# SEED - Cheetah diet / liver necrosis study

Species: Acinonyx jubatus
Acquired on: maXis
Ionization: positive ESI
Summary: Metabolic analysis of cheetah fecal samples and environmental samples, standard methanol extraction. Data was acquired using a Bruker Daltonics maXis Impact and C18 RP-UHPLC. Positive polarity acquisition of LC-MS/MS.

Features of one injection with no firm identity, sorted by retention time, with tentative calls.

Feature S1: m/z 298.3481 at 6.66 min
84.9606 0.01, 156.1751 0.02 C10H22N+, 158.1931 0.15, 159.1967 0.01, 184.2088 0.01, 186.2229 0.19 C12H28N+, 187.2250 0.02, 298.3487 1.00 C20H44N+ precursor
Assignment: The ion is C20H44N+. This scan alone may not settle the call. (p = 0.98)

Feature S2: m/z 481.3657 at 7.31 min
95.0850 0.23 C7H11+, 107.0842 0.08, 109.1018 0.27 C8H13+, 119.0850 0.17 C9H11+, 121.1021 0.15 C9H13+, 123.1179 0.08 C9H15+, 133.1003 0.17 C10H13+, 135.1163 0.29 C10H15+, 139.1112 0.09 C9H15O+, 145.1027 0.09, 147.1171 0.18 C11H15+, 149.1345 0.26, 159.1171 0.14 C12H15+, 161.1335 0.29 C12H17+, 163.1491 0.31 C12H19+, 165.0926 0.35, 175.1463 0.19, 177.1636 0.27 C13H21+, 189.1634 0.11 C14H21+, 191.1076 0.08 C12H15O2+, 191.1848 0.10, 201.1634 0.13 C15H21+, 203.1813 0.21 C15H23+, 204.1842 0.10, 215.1820 0.25, 217.1942 0.14, 219.1772 0.15, 221.1924 0.17, 229.1960 0.21 C17H25+, 247.2075 0.09 C17H27O+, 269.2296 0.10, 383.3269 0.09 C25H44NaO+, 423.3636 0.18, 424.3667 0.10 C28H49NaO+•, 441.3718 0.22, 481.3654 1.00 C30H50NaO3+ precursor
Assignment: Ion C30H50NaO3+, likely [M+Na]+ of C30H50O3; structure open. (p = 0.85)

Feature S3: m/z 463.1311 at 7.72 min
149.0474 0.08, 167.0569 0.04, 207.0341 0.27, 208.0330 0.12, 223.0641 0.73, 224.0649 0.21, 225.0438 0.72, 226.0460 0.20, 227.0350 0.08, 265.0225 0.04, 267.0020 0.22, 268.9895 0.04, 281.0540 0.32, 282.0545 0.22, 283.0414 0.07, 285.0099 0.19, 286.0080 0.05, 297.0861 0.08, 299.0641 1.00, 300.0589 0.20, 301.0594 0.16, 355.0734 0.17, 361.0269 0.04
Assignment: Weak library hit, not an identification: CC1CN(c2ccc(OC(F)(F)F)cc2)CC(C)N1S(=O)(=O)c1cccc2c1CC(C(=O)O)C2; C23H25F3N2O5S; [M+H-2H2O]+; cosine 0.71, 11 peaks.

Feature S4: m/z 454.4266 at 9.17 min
85.1017 0.07 C6H13+, 121.1012 0.13 C9H13+, 138.1284 0.66 C9H16N+, 139.1289 0.06, 166.1229 0.95 C10H16NO+, 167.1301 0.05, 184.1344 0.56 C10H18NO2+, 268.3001 0.24 C18H38N+, 269.3051 0.07, 270.3169 1.00 C18H40N+, 271.3203 0.23, 408.4212 0.35 C27H54NO+, 409.4234 0.10, 410.4246 0.04, 436.4126 0.26 C28H54NO2+, 437.4187 0.07
Assignment: [M+H]+ of C28H55NO3; a weak lead is 10-(octadecylamino)-10-oxodecanoic acid, CCCCCCCCCCCCCCCCCCNC(=O)CCCCCCCCC(=O)O or something close to it. (p = 0.69).
Chance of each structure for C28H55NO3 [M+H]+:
- 69% 10-(octadecylamino)-10-oxodecanoic acid, CCCCCCCCCCCCCCCCCCNC(=O)CCCCCCCCC(=O)O
- 31% something else

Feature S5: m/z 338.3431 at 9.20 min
69.0682 0.31, 79.0540 0.13 C6H7+, 81.0698 0.23 C6H9+, 83.0851 0.68 C6H11+, 85.1009 0.14 C6H13+, 86.0600 0.19 C4H8NO+, 86.0957 0.10 C5H12N+, 93.0696 0.42 C7H9+, 95.0860 0.53 C7H11+, 97.0655 0.32 C6H9O+, 97.1008 1.00 C7H13+, 100.0755 0.53 C5H10NO+, 107.0849 0.35 C8H11+, 109.1004 0.53 C8H13+, 111.0813 0.42 C7H11O+, 111.1154 0.19, 114.0919 0.54 C6H12NO+, 121.1010 0.56 C9H13+, 123.1178 0.21 C9H15+, 125.0961 0.38 C8H13O+, 128.1069 0.20 C7H14NO+, 135.1180 0.83 C10H15+, 137.1323 0.18 C10H17+, 139.1143 0.45, 149.1326 0.60 C11H17+, 153.1287 0.25 C10H17O+, 156.1391 0.11 C9H18NO+, 163.1485 0.37 C12H19+, 177.1636 0.19 C13H21+, 212.2040 0.14, 247.2420 0.11, 254.2476 0.13 C16H32NO+, 296.3340 0.20 C20H42N+, 303.3050 0.38 C22H39+, 321.3168 0.33 C22H41O+, 338.3421 0.64 C22H44NO+ precursor
Assignment: Ion C22H44NO+, likely [M+H]+ of C22H43NO; structure open. (p = 0.96)

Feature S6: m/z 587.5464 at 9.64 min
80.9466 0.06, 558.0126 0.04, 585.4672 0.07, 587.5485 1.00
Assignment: The ion is C36H72N2NaO2+. Another ion of the same compound would help confirm this.

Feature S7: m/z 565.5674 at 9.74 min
281.2974 0.14 C18H37N2+, 282.2804 1.00 C18H36NO+, 283.2842 0.23, 299.3073 0.20 C18H39N2O+, 300.3095 0.04, 309.3279 0.16 C20H41N2+, 310.3122 0.95 C20H40NO+, 311.3158 0.20, 327.3386 0.18 C20H43N2O+, 328.3401 0.04, 565.5649 0.06 C36H73N2O2+ precursor
Assignment: [M+H]+ of C36H72N2O2; probably N-[2-(hexadecanoylamino)ethyl]octadecanamide, CCCCCCCCCCCCCCCCCC(=O)NCCNC(=O)CCCCCCCCCCCCCCC or a near isomer. (p = 0.73).
Chance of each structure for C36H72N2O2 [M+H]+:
- 73% N-[2-(hexadecanoylamino)ethyl]octadecanamide, CCCCCCCCCCCCCCCCCC(=O)NCCNC(=O)CCCCCCCCCCCCCCC
- 27% something else

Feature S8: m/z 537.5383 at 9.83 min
223.0663 0.07, 225.0448 0.10, 253.0435 0.13, 254.0397 0.05, 256.2610 0.07, 281.2956 0.11 C18H37N2+, 282.2814 1.00 C18H36NO+, 283.2839 0.22, 285.0043 0.05, 286.0110 0.06, 299.0624 0.05, 299.3048 0.16 C18H39N2O+, 307.2679 0.08, 309.1082 0.14, 318.7923 0.09, 355.0702 0.05, 363.7806 0.08, 365.1694 0.11, 371.1046 0.05, 381.7970 0.07, 426.8058 0.05, 453.7865 0.05, 535.3286 0.07
Assignment: [M+H]+ of C34H68N2O2; a weak lead is N-[2-(hexadecanoylamino)ethyl]hexadecanamide, CCCCCCCCCCCCCCCC(=O)NCCNC(=O)CCCCCCCCCCCCCCC or something close to it. (p = 0.59).
Chance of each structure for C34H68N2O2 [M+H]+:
- 59% N-[2-(hexadecanoylamino)ethyl]hexadecanamide, CCCCCCCCCCCCCCCC(=O)NCCNC(=O)CCCCCCCCCCCCCCC
- 4% 2-hexyl-N-[2-(2-hexyldecanoylamino)ethyl]decanamide, CCCCCCCCC(CCCCCC)C(=O)NCCNC(=O)C(CCCCCC)CCCCCCCC
- 37% something else

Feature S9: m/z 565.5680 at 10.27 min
281.2963 0.16 C18H37N2+, 282.2814 0.93 C18H36NO+, 283.2840 0.20, 284.2865 0.04, 299.3076 0.14 C18H39N2O+, 300.3100 0.05, 309.3285 0.15 C20H41N2+, 310.2653 0.03, 310.3131 1.00 C20H40NO+, 311.3150 0.26, 312.3146 0.04, 327.3419 0.17, 328.3427 0.08, 563.3787 0.05, 565.5681 0.11 C36H73N2O2+ precursor
Assignment: [M+H]+ of C36H72N2O2; probably N-[2-(hexadecanoylamino)ethyl]octadecanamide, CCCCCCCCCCCCCCCCCC(=O)NCCNC(=O)CCCCCCCCCCCCCCC or a near isomer. (p = 0.73).
Chance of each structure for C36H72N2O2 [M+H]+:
- 73% N-[2-(hexadecanoylamino)ethyl]octadecanamide, CCCCCCCCCCCCCCCCCC(=O)NCCNC(=O)CCCCCCCCCCCCCCC
- 27% something else

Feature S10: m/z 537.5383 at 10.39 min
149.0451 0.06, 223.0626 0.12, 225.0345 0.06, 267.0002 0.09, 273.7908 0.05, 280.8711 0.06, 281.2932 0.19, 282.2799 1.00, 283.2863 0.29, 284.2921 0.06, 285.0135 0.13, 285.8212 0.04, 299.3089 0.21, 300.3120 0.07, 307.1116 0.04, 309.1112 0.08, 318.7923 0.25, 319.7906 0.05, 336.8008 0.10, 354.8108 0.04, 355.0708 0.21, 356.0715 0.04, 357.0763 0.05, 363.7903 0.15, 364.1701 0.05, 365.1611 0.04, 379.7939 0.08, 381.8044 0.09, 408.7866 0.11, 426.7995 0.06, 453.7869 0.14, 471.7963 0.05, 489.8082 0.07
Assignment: [M+H]+ of C34H68N2O2; probably N-[2-(hexadecanoylamino)ethyl]hexadecanamide, CCCCCCCCCCCCCCCC(=O)NCCNC(=O)CCCCCCCCCCCCCCC or a near isomer.

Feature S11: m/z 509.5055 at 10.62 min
226.2197 0.14, 227.2188 0.03, 253.2651 0.13 C16H33N2+, 254.2496 1.00 C16H32NO+, 255.2529 0.14, 271.2759 0.10 C16H35N2O+, 281.2958 0.11 C18H37N2+, 282.2816 0.80 C18H36NO+, 283.2843 0.17, 299.3090 0.11, 310.3143 0.16
Assignment: [M+H]+ of C32H64N2O2; a weak lead is N-[2-(tetradecanoylamino)ethyl]hexadecanamide, CCCCCCCCCCCCCCCC(=O)NCCNC(=O)CCCCCCCCCCCCC or something close to it. (p = 0.50).
Chance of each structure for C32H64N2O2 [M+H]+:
- 50% N-[2-(tetradecanoylamino)ethyl]hexadecanamide, CCCCCCCCCCCCCCCC(=O)NCCNC(=O)CCCCCCCCCCCCC
- 50% something else

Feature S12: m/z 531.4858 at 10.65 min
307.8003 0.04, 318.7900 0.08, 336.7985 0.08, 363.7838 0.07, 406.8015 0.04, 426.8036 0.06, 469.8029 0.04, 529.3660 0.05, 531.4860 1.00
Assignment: The ion is C32H64N2NaO2+. Another ion of the same compound would help confirm this.

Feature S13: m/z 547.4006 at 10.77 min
193.0144 0.45 C9H5O5+, 298.3498 0.11, 305.1408 1.00 C17H21O5+, 306.1428 0.17, 323.1515 0.16 C17H23O6+, 545.3998 0.42
Assignment: Ion C33H55O6+, likely [M+H]+ of C33H54O6; structure open. Likely class: Benzene and substituted derivatives. (p = 0.99).
Chance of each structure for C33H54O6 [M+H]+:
- 27% Tris(2-ethylhexyl)trimellitate, CCCCC(CC)COC(=O)c1ccc(C(=O)OCC(CC)CCCC)c(C(=O)OCC(CC)CCCC)c1
- 19% trioctyl benzene-1,2,4-tricarboxylate, CCCCCCCCOC(=O)c1ccc(C(=O)OCCCCCCCC)c(C(=O)OCCCCCCCC)c1
- 5% tris(6-methylheptyl) benzene-1,2,4-tricarboxylate, CC(C)CCCCCOC(=O)c1ccc(C(=O)OCCCCCC(C)C)c(C(=O)OCCCCCC(C)C)c1
- 4% trioctan-2-yl benzene-1,2,4-tricarboxylate, CCCCCCC(C)OC(=O)c1ccc(C(=O)OC(C)CCCCCC)c(C(=O)OC(C)CCCCCC)c1
- 45% something else

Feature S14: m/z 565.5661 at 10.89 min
209.1174 0.06, 237.1110 0.10, 281.2956 0.15 C18H37N2+, 282.2330 0.05, 282.2814 1.00 C18H36NO+, 283.2836 0.23, 284.2856 0.06, 299.3044 0.20 C18H39N2O+, 300.3108 0.07, 309.3321 0.12, 310.3131 0.77 C20H40NO+, 311.3123 0.15, 327.3326 0.09, 328.3394 0.05, 562.4013 0.07, 565.5648 0.06 C36H73N2O2+ precursor
Assignment: [M+H]+ of C36H72N2O2; a weak lead is N-[2-(hexadecanoylamino)ethyl]octadecanamide, CCCCCCCCCCCCCCCCCC(=O)NCCNC(=O)CCCCCCCCCCCCCCC or something close to it. This scan alone may not settle the call. (p = 0.60).
Chance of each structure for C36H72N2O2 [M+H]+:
- 60% N-[2-(hexadecanoylamino)ethyl]octadecanamide, CCCCCCCCCCCCCCCCCC(=O)NCCNC(=O)CCCCCCCCCCCCCCC
- 40% something else

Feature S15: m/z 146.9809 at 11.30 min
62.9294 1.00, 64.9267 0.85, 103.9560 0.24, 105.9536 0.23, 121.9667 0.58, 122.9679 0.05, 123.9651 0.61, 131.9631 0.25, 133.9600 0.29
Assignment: Likely inorganic or metal-containing ion. (p = 0.80)

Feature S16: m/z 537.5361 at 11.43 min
281.2963 0.16 C18H37N2+, 282.2809 1.00 C18H36NO+, 283.2842 0.20, 299.3069 0.17 C18H39N2O+, 300.3091 0.03
Assignment: [M+H]+ of C34H68N2O2; a weak lead is N-[2-(hexadecanoylamino)ethyl]hexadecanamide, CCCCCCCCCCCCCCCC(=O)NCCNC(=O)CCCCCCCCCCCCCCC or something close to it. (p = 0.68).
Chance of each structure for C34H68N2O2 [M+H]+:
- 68% N-[2-(hexadecanoylamino)ethyl]hexadecanamide, CCCCCCCCCCCCCCCC(=O)NCCNC(=O)CCCCCCCCCCCCCCC
- 32% something else
